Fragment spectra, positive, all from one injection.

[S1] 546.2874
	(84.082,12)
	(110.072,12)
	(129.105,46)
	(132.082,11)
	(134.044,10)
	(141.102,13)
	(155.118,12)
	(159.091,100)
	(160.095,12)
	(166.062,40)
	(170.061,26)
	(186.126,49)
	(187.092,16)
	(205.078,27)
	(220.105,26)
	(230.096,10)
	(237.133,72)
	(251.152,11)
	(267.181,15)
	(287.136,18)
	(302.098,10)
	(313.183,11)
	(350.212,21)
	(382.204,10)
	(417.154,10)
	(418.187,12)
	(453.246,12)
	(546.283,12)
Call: Small ions: 132.082 C9H10N+, 84.082 C5H10N+. Elutes at 3.9 min.

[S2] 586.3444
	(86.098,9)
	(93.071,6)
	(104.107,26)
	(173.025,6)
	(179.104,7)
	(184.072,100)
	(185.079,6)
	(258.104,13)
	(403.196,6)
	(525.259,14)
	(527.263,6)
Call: Probably PC 22:4, C30H52NO8P, as [M+H]+. Estimated probability 0.82. Elutes at 5.7 min.

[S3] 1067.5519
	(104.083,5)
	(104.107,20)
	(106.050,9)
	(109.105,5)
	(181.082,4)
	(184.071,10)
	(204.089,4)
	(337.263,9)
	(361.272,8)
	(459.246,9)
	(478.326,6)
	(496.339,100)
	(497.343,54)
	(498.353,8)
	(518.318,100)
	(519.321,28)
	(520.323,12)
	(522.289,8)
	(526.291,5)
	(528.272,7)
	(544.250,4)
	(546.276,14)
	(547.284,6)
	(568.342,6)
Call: Small ions: 106.050 C3H8NO3+, 104.107 C5H14NO+. Elutes at 6.6 min.

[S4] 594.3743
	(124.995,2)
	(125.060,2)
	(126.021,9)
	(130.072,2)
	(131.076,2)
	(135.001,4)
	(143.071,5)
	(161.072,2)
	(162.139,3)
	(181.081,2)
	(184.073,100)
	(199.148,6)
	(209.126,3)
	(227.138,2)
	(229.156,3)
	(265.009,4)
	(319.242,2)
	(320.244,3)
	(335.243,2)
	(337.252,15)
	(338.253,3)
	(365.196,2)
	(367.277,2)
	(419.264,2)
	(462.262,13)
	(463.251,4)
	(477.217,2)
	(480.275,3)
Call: Probably PC 21:1;O, C29H56NO9P, as [M+H]+. Estimated probability 0.74. Elutes at 7.0 min.

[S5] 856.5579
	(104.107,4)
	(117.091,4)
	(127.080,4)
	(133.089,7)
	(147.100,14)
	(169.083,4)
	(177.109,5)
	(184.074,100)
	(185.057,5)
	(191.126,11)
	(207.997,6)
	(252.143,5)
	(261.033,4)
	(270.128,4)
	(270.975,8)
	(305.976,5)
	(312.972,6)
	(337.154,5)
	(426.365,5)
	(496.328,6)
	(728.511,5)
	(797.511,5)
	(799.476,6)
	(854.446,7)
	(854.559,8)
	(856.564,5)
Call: Tentative composition C46H83NO11P+. A better scan would help confirm this. Estimated probability 0.80. Elutes at 8.7 min.

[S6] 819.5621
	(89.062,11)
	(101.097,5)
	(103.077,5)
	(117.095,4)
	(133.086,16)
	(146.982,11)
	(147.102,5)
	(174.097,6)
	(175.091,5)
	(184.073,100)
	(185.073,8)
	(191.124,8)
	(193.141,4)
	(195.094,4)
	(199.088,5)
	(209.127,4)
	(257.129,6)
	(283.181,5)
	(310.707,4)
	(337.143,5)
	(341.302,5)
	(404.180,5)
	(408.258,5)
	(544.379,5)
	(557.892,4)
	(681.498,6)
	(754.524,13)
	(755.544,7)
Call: Tentatively the lipid PC 38:8 (C46H76NO8P, [M+NH4]+). Estimated probability 0.58. Elutes at 8.8 min.

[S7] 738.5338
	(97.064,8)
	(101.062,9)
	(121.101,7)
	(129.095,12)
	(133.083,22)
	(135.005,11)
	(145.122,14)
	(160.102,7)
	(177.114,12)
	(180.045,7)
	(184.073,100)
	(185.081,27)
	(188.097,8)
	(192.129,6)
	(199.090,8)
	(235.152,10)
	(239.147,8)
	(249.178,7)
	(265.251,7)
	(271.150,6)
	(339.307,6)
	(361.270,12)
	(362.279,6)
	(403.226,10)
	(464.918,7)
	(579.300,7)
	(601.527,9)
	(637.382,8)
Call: Small ions: 121.101 C9H13+. Elutes at 9.1 min.

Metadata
Organism: Mus musculus
MS platform: maXis 4G
Material: blood
Treatment: vehicle
Extract: methanol-water (7:3)
Dataset: Bile acids gavage experiment
Accession: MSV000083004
